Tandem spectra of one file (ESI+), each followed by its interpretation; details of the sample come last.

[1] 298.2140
298.217 100 precursor
296.203 9
198.090 5 C13H12NO+
186.090 5 C12H12NO+
184.076 4 C12H10NO+
173.082 6
172.075 40 C11H10NO+
160.071 6
159.067 49
158.060 3 C10H8NO+
Result: Tentatively CCCCCCCCC=CCc1cc(=O)c2ccccc2[nH]1 or a related isomer (C20H27NO, [M+H]+). Class: Quinolines and derivatives. Retention time: 4.5 min.
Chance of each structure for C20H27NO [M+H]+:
- CCCCCCCCC=CCc1cc(=O)c2ccccc2[nH]1 0.52
- 2-[(E)-dec-1-enyl]-1-methylquinolin-4-one, CCCCCCCCC=Cc1cc(=O)c2ccccc2n1C 0.06
- 2-octyl-1-prop-1-enylquinolin-4-one, CC=Cn1c(CCCCCCCC)cc(=O)c2ccccc21 0.04
- other 0.38

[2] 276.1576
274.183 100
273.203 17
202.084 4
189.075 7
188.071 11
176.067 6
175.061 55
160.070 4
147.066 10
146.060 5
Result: Ion C16H22NO3+, likely [M+H]+ of C16H21NO3; structure open. Some main peaks are unassigned, so the spectrum may be mixed. Retention time: 4.4 min.

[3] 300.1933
298.220 100
282.185 9 C19H24NO+ (loss of H2O)
216.103 13 C13H14NO2+ (loss of C6H12)
212.108 17 C14H14NO+ (loss of C5H12O)
189.070 11
186.054 10 C11H8NO2+
173.073 8
172.075 45 C11H10NO+
160.076 12 C10H10NO+
159.066 59
Result: Ion C19H26NO2+, likely [M+H]+ of C19H25NO2; structure open. Retention time: 4.3 min.

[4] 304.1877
288.184 10
287.181 19
286.178 100 C18H24NO2+ (loss of H2O)
284.171 15
202.081 9
186.053 13
176.071 25 C10H10NO2+
175.063 25
159.065 19
146.061 12 C9H8NO+
Result: Ion formula probably C18H26NO3+. Retention time: 4.0 min.

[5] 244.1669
244.170 100 precursor
242.155 10
198.097 3
185.084 7
184.073 13
175.061 10
173.081 6
172.077 11 C11H10NO+ from *CCc1cc(=O)c2ccccc2[nH]1
160.073 5
159.068 51
Result: Likely HHQ, CCCCCCCc1cc(=O)c2ccccc2[nH]1 (C16H21NO, [M+H]+). Class: Quinolines and derivatives. Retention time: 3.7 min.
Chance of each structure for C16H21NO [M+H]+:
- HHQ, CCCCCCCc1cc(=O)c2ccccc2[nH]1 0.85
- other 0.15

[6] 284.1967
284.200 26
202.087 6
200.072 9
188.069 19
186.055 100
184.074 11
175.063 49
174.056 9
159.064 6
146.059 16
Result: Likely calcium adduct ion: CaC13H30N3O+. Retention time: 4.7 min.

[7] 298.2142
296.202 19
199.096 6
198.088 12
186.091 8 C12H12NO+
184.077 7 C12H10NO+
173.082 21
172.076 97 C11H10NO+
160.071 13
159.068 100
158.059 8 C10H8NO+
Result: Tentatively CCCCCCCCC=CCc1cc(=O)c2ccccc2[nH]1 or a related isomer (C20H27NO, [M+H]+). Class: Quinolines and derivatives. Retention time: 4.5 min.
Chance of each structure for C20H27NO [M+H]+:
- CCCCCCCCC=CCc1cc(=O)c2ccccc2[nH]1 0.52
- 2-[(E)-dec-1-enyl]-1-methylquinolin-4-one, CCCCCCCCC=Cc1cc(=O)c2ccccc2n1C 0.06
- 2-octyl-1-prop-1-enylquinolin-4-one, CC=Cn1c(CCCCCCCC)cc(=O)c2ccccc21 0.04
- other 0.38

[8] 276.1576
276.160 15 precursor
274.182 100
188.071 18 C11H10NO2+ (loss of C5H12O)
186.088 11
178.046 10
176.063 14
175.064 77
159.066 23
146.060 12 C9H8NO+
132.043 9 C8H6NO+
Result: Ion formula C16H22NO3+; adduct and structure open. Class: Quinolines and derivatives. Retention time: 4.1 min.
Chance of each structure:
- 1-hydroxy-2-(7-hydroxyheptyl)quinolin-1-ium-4-ol, OCCCCCCCc1cc(O)c2ccccc2[n+]1O as [M+H]+ 0.30
- 2-heptyl-1,3-dihydroxyquinolin-4-one, CCCCCCCc1c(O)c(=O)c2ccccc2n1O as [M+H]+ 0.12
- 3-hydroxy-2-(7-hydroxyheptyl)-1H-quinolin-4-one, OCCCCCCCc1nc2ccccc2c(O)c1O as [M+H]+ (in silico) 0.06
- other 0.52

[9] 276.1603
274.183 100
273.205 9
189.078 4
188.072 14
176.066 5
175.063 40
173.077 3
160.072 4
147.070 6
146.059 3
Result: Ion C16H22NO3+, likely [M+H]+ of C16H21NO3; structure open. Some main peaks are unassigned, so the spectrum may be mixed. Retention time: 4.4 min.

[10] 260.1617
260.165 100 precursor
258.148 4
201.081 3
188.077 8
186.053 8
176.067 13
175.062 60
159.067 11
147.066 7
146.060 5 C9H8NO+
Result: Ion C16H22NO2+, likely [M+H]+ of C16H21NO2; structure open. Retention time: 4.7 min.
Chance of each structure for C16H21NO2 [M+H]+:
- 2-heptyl-3-hydroxy-4(1H)-Quinolone, CCCCCCCc1nc2ccccc2c(O)c1O 0.24
- other 0.76

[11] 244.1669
244.169 100 precursor
242.153 8
186.078 4
185.081 6
184.075 15
175.067 5
173.078 4
172.074 26 C11H10NO+ from *CCc1cc(=O)c2ccccc2[nH]1
159.067 59
146.058 4
Result: Likely HHQ, CCCCCCCc1cc(=O)c2ccccc2[nH]1 (C16H21NO, [M+H]+). Class: Quinolines and derivatives. Retention time: 3.8 min.
Chance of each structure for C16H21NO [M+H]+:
- HHQ, CCCCCCCc1cc(=O)c2ccccc2[nH]1 0.85
- other 0.15

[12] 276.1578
274.182 100
202.086 11 C12H12NO2+ (loss of C4H10O)
188.070 19 C11H10NO2+ (loss of C5H12O)
176.069 11 C10H10NO2+
175.062 94
172.075 11 C11H10NO+
160.068 7
159.065 8
147.069 9
146.058 8
Result: Ion C16H22NO3+, likely [M+H]+ of C16H21NO3; structure open. Retention time: 4.1 min.

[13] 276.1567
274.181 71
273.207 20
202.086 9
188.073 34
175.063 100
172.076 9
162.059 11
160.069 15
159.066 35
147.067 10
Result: Ion formula C16H22NO3+; adduct and structure open. Retention time: 3.9 min.

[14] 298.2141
298.217 100 precursor
296.202 32
210.091 12
196.077 7
185.084 4
184.075 11 C12H10NO+
173.083 8
172.076 42 C11H10NO+
160.072 9
159.068 45
Result: Ion C20H28NO+, likely [M+H]+ of C20H27NO; structure open. Class: Quinolines and derivatives. Retention time: 4.7 min.
Chance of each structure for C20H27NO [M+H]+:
- 2-undec-3-enyl-1H-quinolin-4-one, CCCCCCCC=CCCc1cc(=O)c2ccccc2[nH]1 0.30
- 3-ethyl-2-non-1-enyl-1H-quinolin-4-one, CCCCCCCC=Cc1[nH]c2ccccc2c(=O)c1CC 0.07
- 4-heptyl-2,3,4,10-tetrahydro-1H-acridin-9-one, CCCCCCCC1CCCc2c1[nH]c1ccccc1c2=O 0.04
- other 0.59

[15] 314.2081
314.210 100 precursor
296.194 18
216.103 17 C13H14NO2+ (loss of C7H14)
185.082 17
184.078 37 C12H10NO+
176.067 14
175.059 19
172.075 36 C11H10NO+
160.070 24
159.066 40
Result: Ion C20H28NO2+, likely [M+H]+ of C20H27NO2; structure open. Retention time: 4.5 min.

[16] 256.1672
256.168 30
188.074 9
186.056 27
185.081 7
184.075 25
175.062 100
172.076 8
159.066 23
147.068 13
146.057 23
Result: Ion formula C17H22NO+; adduct and structure open. Some main peaks are unassigned, so the spectrum may be mixed. Retention time: 4.1 min.

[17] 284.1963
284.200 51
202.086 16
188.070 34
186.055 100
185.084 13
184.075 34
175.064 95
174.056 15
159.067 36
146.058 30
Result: Likely calcium adduct ion: CaC13H30N3O+. Retention time: 4.6 min.

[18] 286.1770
286.178 100 precursor
268.172 19 C18H22NO+ (loss of H2O)
198.092 47 C13H12NO+ (loss of C5H12O)
184.079 56
175.060 27
172.071 29
162.054 24 C9H8NO2+
160.069 24
159.068 77
147.065 20
Result: Tentatively 1-hydroxy-2-(non-1-en-1-yl)quinolin-4-one, CCCCCCCC=Cc1cc(=O)c2ccccc2n1O (C18H23NO2, [M+H]+). Class: Quinolines and derivatives. Retention time: 3.8 min.
Chance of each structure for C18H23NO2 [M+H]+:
- 1-hydroxy-2-(non-1-en-1-yl)quinolin-4-one, CCCCCCCC=Cc1cc(=O)c2ccccc2n1O 0.55
- CCCCCC=CCc1c(C)c(O)c2ccccc2[n+]1[O-] 0.17
- other 0.28

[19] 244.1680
244.170 100 precursor
242.153 2
186.056 8
184.073 2
173.084 4
172.075 18 C11H10NO+ (loss of C5H12)
160.069 7
159.067 55
158.059 2
146.067 2
Result: Ion formula probably C16H22NO+. This scan alone may not settle the call. Retention time: 3.9 min.

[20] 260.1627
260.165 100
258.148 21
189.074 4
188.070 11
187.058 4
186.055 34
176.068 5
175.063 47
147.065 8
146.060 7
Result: Ion C16H22NO2+, likely [M+H]+ of C16H21NO2; structure open. Retention time: 4.3 min.

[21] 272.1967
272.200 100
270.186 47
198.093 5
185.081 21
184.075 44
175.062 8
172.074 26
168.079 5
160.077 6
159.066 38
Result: Likely magnesium adduct ion: MgC13H27N3Na+. This scan alone may not settle the call. Retention time: 3.8 min.

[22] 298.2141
298.218 100 precursor
296.202 13
210.092 3
198.093 3 C13H12NO+
186.091 4 C12H12NO+
184.075 5 C12H10NO+
173.082 7
172.076 33 C11H10NO+
160.073 6
159.068 45
Result: Tentatively CCCCCCCCC=CCc1cc(=O)c2ccccc2[nH]1 or a related isomer (C20H27NO, [M+H]+). Class: Quinolines and derivatives. Retention time: 4.7 min.
Chance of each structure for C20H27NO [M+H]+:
- CCCCCCCCC=CCc1cc(=O)c2ccccc2[nH]1 0.52
- 2-[(E)-dec-1-enyl]-1-methylquinolin-4-one, CCCCCCCCC=Cc1cc(=O)c2ccccc2n1C 0.06
- 2-octyl-1-prop-1-enylquinolin-4-one, CC=Cn1c(CCCCCCCC)cc(=O)c2ccccc21 0.04
- other 0.38

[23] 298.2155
298.218 100 precursor
296.201 6
198.090 3 C13H12NO+
186.090 4 C12H12NO+
184.074 4 C12H10NO+
173.081 10
172.076 39 C11H10NO+
160.072 7
159.069 49
145.051 2
Result: Tentatively CCCCCCCCC=CCc1cc(=O)c2ccccc2[nH]1 or a related isomer (C20H27NO, [M+H]+). Class: Quinolines and derivatives. Retention time: 4.7 min.
Chance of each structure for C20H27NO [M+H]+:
- CCCCCCCCC=CCc1cc(=O)c2ccccc2[nH]1 0.53
- 2-[(E)-dec-1-enyl]-1-methylquinolin-4-one, CCCCCCCCC=Cc1cc(=O)c2ccccc2n1C 0.06
- 2-octyl-1-prop-1-enylquinolin-4-one, CC=Cn1c(CCCCCCCC)cc(=O)c2ccccc21 0.04
- other 0.37

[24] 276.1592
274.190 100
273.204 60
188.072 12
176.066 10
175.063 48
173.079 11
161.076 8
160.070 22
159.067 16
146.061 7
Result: Ion formula C16H22NO3+; adduct and structure open. This scan alone may not settle the call. Some main peaks are unassigned, so the spectrum may be mixed. Retention time: 4.5 min.

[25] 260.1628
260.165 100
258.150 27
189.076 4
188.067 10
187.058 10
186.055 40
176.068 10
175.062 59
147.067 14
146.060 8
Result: Ion C16H22NO2+, likely [M+H]+ of C16H21NO2; structure open. Retention time: 4.3 min.

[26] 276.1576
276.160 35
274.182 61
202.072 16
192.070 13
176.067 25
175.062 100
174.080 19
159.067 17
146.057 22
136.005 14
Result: Ion formula probably C16H22NO3+. This scan alone may not settle the call. Some main peaks are unassigned, so the spectrum may be mixed. Retention time: 3.7 min.

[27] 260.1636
260.166 100 precursor
258.149 4
189.077 3
188.070 8 C11H10NO2+ (loss of C5H12)
186.055 6
176.067 4
175.062 43
174.053 2
147.068 6
146.059 5 C9H8NO+
Result: Ion C16H22NO2+, likely [M+H]+ of C16H21NO2; structure open. Retention time: 4.2 min.
Chance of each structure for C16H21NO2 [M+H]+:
- 2-heptyl-3-hydroxy-4(1H)-Quinolone, CCCCCCCc1nc2ccccc2c(O)c1O 0.39
- other 0.61

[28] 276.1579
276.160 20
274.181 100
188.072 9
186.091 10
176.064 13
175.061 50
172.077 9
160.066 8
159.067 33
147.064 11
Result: Ion formula C16H22NO3+; adduct and structure open. Some main peaks are unassigned, so the spectrum may be mixed. Retention time: 4.0 min.

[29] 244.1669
244.170 100 precursor
242.155 12
198.095 4
185.086 5
184.077 9
175.065 8
173.080 4
172.074 24 C11H10NO+ from *CCc1cc(=O)c2ccccc2[nH]1
160.073 2
159.068 42
Result: Likely HHQ, CCCCCCCc1cc(=O)c2ccccc2[nH]1 (C16H21NO, [M+H]+). Class: Quinolines and derivatives. Retention time: 3.8 min.
Chance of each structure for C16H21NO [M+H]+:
- HHQ, CCCCCCCc1cc(=O)c2ccccc2[nH]1 0.85
- other 0.15

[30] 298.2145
298.218 100 precursor
296.199 6
199.095 2
198.092 5 C13H12NO+
186.090 3 C12H12NO+
184.074 5 C12H10NO+
173.081 9
172.076 39 C11H10NO+
160.072 4
159.067 43
Result: Tentatively CCCCCCCCC=CCc1cc(=O)c2ccccc2[nH]1 or a related isomer (C20H27NO, [M+H]+). Class: Quinolines and derivatives. Retention time: 4.6 min.
Chance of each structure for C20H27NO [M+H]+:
- CCCCCCCCC=CCc1cc(=O)c2ccccc2[nH]1 0.52
- 2-[(E)-dec-1-enyl]-1-methylquinolin-4-one, CCCCCCCCC=Cc1cc(=O)c2ccccc2n1C 0.06
- 2-octyl-1-prop-1-enylquinolin-4-one, CC=Cn1c(CCCCCCCC)cc(=O)c2ccccc21 0.04
- other 0.38

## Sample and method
Species: Pseudomonas aeruginosa
MS platform: microTOF LC
Study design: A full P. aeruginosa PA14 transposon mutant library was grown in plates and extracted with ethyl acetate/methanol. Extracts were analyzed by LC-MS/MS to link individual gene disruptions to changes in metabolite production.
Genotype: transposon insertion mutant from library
Strain: PA14
Extract: ethyl acetate/methanol
Title: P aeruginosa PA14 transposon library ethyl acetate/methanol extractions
